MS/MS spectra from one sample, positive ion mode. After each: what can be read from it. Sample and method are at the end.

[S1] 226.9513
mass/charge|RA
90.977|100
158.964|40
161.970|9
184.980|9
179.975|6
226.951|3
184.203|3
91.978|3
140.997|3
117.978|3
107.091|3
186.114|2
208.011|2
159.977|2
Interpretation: Reads as inorganic or metal-containing ion. Estimated probability 0.80. It comes off at 14.4 min.

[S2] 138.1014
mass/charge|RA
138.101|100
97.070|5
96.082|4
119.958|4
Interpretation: Tentative composition C7H12N3+. It comes off at 14.5 min.

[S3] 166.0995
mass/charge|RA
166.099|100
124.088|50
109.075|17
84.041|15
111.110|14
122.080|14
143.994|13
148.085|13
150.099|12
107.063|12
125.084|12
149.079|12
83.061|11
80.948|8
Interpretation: Not annotated. It comes off at 14.5 min.

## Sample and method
Species: Citrus sinensis
Instrument: maXis 4G
Preparation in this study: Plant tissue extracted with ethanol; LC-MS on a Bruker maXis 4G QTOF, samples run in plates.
Health: Sick
Hlb disease rating: 4
Material: Budwood
Strain: Parson Brown
Genotype: rootstock: Sour Orange
Dataset: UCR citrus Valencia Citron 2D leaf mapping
